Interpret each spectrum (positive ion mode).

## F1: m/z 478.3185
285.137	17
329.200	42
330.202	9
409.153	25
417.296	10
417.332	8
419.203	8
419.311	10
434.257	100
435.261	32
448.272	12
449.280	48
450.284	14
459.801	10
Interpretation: Tentatively CCN=C1C=CC(=C(c2ccc(N(CC)CC)cc2)c2ccc(N(CC)CC)cc2)c2ccccc21 or a related isomer (C33H39N3, [M+H]+).
Peaks:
  285.137 = C20H17N2+
  329.200 = C23H25N2+
  434.257 = C30H32N3+
  448.272 = C31H34N3+
Structure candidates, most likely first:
  CCN=C1C=CC(=C(c2ccc(N(CC)CC)cc2)c2ccc(N(CC)CC)cc2)c2ccccc21 as [M+H]+, p=41%
  cascade blue, CCNc1cc(C(=C2C=CC(=[N+](CC)CC)C=C2)c2ccc(N(CC)CC)cc2)cc2ccccc12 as [M]+, p=10%
  none of these, p=49%

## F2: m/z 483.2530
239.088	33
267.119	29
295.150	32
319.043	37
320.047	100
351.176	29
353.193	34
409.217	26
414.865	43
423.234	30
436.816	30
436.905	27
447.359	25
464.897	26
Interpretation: Mass differences fit C2H4O2 to 423.234.

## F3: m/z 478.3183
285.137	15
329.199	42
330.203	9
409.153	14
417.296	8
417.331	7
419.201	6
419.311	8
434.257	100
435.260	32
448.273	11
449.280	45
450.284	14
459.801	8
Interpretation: Tentatively CCN=C1C=CC(=C(c2ccc(N(CC)CC)cc2)c2ccc(N(CC)CC)cc2)c2ccccc21 or a related isomer (C33H39N3, [M+H]+).
Peaks:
  285.137 = C20H17N2+
  329.199 = C23H25N2+
  434.257 = C30H32N3+
  448.273 = C31H34N3+
Structure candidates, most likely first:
  CCN=C1C=CC(=C(c2ccc(N(CC)CC)cc2)c2ccc(N(CC)CC)cc2)c2ccccc21 as [M+H]+, p=41%
  cascade blue, CCNc1cc(C(=C2C=CC(=[N+](CC)CC)C=C2)c2ccc(N(CC)CC)cc2)cc2ccccc12 as [M]+, p=10%
  none of these, p=49%

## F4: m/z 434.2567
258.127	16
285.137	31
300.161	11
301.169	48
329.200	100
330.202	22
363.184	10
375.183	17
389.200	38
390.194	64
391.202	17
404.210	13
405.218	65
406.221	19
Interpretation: Mass differences fit C2H7N to 389.200, C3H9N to 375.183. Candidate ion formulas, none certain: C21H40NO6S+ (92% of fragment height).

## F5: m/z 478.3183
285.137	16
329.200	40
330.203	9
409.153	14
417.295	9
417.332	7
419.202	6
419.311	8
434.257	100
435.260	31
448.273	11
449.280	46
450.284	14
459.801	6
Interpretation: Tentatively CCN=C1C=CC(=C(c2ccc(N(CC)CC)cc2)c2ccc(N(CC)CC)cc2)c2ccccc21 or a related isomer (C33H39N3, [M+H]+).
Peaks:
  285.137 = C20H17N2+
  329.200 = C23H25N2+
  434.257 = C30H32N3+
  448.273 = C31H34N3+
Structure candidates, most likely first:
  CCN=C1C=CC(=C(c2ccc(N(CC)CC)cc2)c2ccc(N(CC)CC)cc2)c2ccccc21 as [M+H]+, p=41%
  cascade blue, CCNc1cc(C(=C2C=CC(=[N+](CC)CC)C=C2)c2ccc(N(CC)CC)cc2)cc2ccccc12 as [M]+, p=10%
  none of these, p=49%

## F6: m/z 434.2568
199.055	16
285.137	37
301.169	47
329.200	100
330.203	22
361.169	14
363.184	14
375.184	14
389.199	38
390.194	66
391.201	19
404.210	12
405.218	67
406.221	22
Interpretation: Mass differences fit C2H7N to 389.199, C3H9N to 375.184. Candidate ion formulas, none certain: C21H40NO6S+ (94% of fragment height).

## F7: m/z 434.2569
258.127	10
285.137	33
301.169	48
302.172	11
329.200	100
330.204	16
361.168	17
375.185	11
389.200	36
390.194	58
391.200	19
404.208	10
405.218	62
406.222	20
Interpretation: Mass differences fit C2H7N to 389.200, C3H9N to 375.185. Candidate ion formulas, none certain: C21H40NO6S+ (88% of fragment height).

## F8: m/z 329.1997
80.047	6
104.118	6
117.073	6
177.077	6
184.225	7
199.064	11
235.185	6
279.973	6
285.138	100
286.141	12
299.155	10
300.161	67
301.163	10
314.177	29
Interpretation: Best ion formula, uncertain: C23H25N2+.
Peaks:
  285.138 = C20H17N2+
  299.155 = C21H19N2+

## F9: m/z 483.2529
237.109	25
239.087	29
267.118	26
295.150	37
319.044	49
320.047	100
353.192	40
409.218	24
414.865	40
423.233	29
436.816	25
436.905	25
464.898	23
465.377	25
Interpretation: Mass differences fit C2H4O2 to 423.233.

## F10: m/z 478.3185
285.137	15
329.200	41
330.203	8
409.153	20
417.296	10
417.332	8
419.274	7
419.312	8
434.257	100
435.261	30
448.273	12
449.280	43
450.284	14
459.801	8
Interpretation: Tentatively CCN=C1C=CC(=C(c2ccc(N(CC)CC)cc2)c2ccc(N(CC)CC)cc2)c2ccccc21 or a related isomer (C33H39N3, [M+H]+).
Peaks:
  285.137 = C20H17N2+
  329.200 = C23H25N2+
  419.274 = C32H35+
  434.257 = C30H32N3+
  448.273 = C31H34N3+
Structure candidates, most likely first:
  CCN=C1C=CC(=C(c2ccc(N(CC)CC)cc2)c2ccc(N(CC)CC)cc2)c2ccccc21 as [M+H]+, p=41%
  cascade blue, CCNc1cc(C(=C2C=CC(=[N+](CC)CC)C=C2)c2ccc(N(CC)CC)cc2)cc2ccccc12 as [M]+, p=10%
  none of these, p=49%

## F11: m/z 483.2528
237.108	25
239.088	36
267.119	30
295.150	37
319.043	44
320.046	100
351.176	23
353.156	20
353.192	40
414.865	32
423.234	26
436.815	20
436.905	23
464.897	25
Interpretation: Mass differences fit C2H4O2 to 423.234.

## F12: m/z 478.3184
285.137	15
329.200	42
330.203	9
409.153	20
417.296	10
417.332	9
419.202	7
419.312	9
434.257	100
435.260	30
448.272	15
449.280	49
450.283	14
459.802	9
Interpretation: Tentatively CCN=C1C=CC(=C(c2ccc(N(CC)CC)cc2)c2ccc(N(CC)CC)cc2)c2ccccc21 or a related isomer (C33H39N3, [M+H]+).
Peaks:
  285.137 = C20H17N2+
  329.200 = C23H25N2+
  434.257 = C30H32N3+
  448.272 = C31H34N3+
Structure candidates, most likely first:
  CCN=C1C=CC(=C(c2ccc(N(CC)CC)cc2)c2ccc(N(CC)CC)cc2)c2ccccc21 as [M+H]+, p=41%
  cascade blue, CCNc1cc(C(=C2C=CC(=[N+](CC)CC)C=C2)c2ccc(N(CC)CC)cc2)cc2ccccc12 as [M]+, p=10%
  none of these, p=49%

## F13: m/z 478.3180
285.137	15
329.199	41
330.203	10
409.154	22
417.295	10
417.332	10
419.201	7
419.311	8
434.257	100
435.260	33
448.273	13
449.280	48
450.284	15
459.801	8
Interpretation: Tentatively CCN=C1C=CC(=C(c2ccc(N(CC)CC)cc2)c2ccc(N(CC)CC)cc2)c2ccccc21 or a related isomer (C33H39N3, [M+H]+).
Peaks:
  285.137 = C20H17N2+
  329.199 = C23H25N2+
  434.257 = C30H32N3+
  448.273 = C31H34N3+
Structure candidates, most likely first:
  CCN=C1C=CC(=C(c2ccc(N(CC)CC)cc2)c2ccc(N(CC)CC)cc2)c2ccccc21 as [M+H]+, p=41%
  cascade blue, CCNc1cc(C(=C2C=CC(=[N+](CC)CC)C=C2)c2ccc(N(CC)CC)cc2)cc2ccccc12 as [M]+, p=10%
  none of these, p=49%

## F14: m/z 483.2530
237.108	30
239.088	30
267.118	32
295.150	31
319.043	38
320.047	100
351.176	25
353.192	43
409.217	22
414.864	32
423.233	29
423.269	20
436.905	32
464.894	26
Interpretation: Mass differences fit C2H4O2 to 423.233.

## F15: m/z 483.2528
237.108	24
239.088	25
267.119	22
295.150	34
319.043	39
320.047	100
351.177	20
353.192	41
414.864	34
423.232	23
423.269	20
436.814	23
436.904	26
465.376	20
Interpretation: Mass differences fit C2H4O2 to 423.232.

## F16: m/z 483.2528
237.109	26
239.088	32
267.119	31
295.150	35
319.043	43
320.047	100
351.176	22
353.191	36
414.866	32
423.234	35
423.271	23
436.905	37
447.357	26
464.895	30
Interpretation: Mass differences fit C2H4O2 to 423.234.

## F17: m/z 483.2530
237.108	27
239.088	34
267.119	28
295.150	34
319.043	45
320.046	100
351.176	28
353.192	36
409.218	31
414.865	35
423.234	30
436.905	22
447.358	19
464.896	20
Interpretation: Mass differences fit C2H4O2 to 423.234.

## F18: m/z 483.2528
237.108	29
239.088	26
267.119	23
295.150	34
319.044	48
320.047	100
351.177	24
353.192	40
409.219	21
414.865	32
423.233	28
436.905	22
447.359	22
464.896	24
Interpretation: Mass differences fit C2H4O2 to 423.233.

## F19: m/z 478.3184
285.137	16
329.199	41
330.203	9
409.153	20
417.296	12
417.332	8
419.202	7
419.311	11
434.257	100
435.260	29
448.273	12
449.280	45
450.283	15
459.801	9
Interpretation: Tentatively CCN=C1C=CC(=C(c2ccc(N(CC)CC)cc2)c2ccc(N(CC)CC)cc2)c2ccccc21 or a related isomer (C33H39N3, [M+H]+).
Peaks:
  285.137 = C20H17N2+
  329.199 = C23H25N2+
  434.257 = C30H32N3+
  448.273 = C31H34N3+
Structure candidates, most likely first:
  CCN=C1C=CC(=C(c2ccc(N(CC)CC)cc2)c2ccc(N(CC)CC)cc2)c2ccccc21 as [M+H]+, p=41%
  cascade blue, CCNc1cc(C(=C2C=CC(=[N+](CC)CC)C=C2)c2ccc(N(CC)CC)cc2)cc2ccccc12 as [M]+, p=10%
  none of these, p=49%

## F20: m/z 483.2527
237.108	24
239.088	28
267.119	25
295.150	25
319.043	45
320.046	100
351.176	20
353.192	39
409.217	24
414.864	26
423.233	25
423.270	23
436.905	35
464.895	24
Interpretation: Mass differences fit C2H4O2 to 423.233.

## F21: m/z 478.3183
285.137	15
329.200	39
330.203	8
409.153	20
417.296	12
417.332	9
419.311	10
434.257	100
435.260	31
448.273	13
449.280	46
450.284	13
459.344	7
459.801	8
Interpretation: Tentatively CCN=C1C=CC(=C(c2ccc(N(CC)CC)cc2)c2ccc(N(CC)CC)cc2)c2ccccc21 or a related isomer (C33H39N3, [M+H]+).
Peaks:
  285.137 = C20H17N2+
  329.200 = C23H25N2+
  434.257 = C30H32N3+
  448.273 = C31H34N3+
Structure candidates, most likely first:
  CCN=C1C=CC(=C(c2ccc(N(CC)CC)cc2)c2ccc(N(CC)CC)cc2)c2ccccc21 as [M+H]+, p=41%
  cascade blue, CCNc1cc(C(=C2C=CC(=[N+](CC)CC)C=C2)c2ccc(N(CC)CC)cc2)cc2ccccc12 as [M]+, p=10%
  none of these, p=49%

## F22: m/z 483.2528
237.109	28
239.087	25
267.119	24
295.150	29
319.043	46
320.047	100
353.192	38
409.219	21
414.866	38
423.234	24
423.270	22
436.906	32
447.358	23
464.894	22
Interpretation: Mass differences fit C2H4O2 to 423.234.

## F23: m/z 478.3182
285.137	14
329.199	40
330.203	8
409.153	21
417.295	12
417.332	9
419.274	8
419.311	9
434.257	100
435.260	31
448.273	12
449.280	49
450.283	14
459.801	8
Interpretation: Tentatively CCN=C1C=CC(=C(c2ccc(N(CC)CC)cc2)c2ccc(N(CC)CC)cc2)c2ccccc21 or a related isomer (C33H39N3, [M+H]+).
Peaks:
  285.137 = C20H17N2+
  329.199 = C23H25N2+
  419.274 = C32H35+
  434.257 = C30H32N3+
  448.273 = C31H34N3+
Structure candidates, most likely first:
  CCN=C1C=CC(=C(c2ccc(N(CC)CC)cc2)c2ccc(N(CC)CC)cc2)c2ccccc21 as [M+H]+, p=41%
  cascade blue, CCNc1cc(C(=C2C=CC(=[N+](CC)CC)C=C2)c2ccc(N(CC)CC)cc2)cc2ccccc12 as [M]+, p=10%
  none of these, p=49%

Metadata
Instrument: LTQ Orbitrap
Run type: standard
Material: polyphenol standard compound
Extract: 75% methanol with 0.1% formic acid
Project: MSn study of polyphenol standards
Accession: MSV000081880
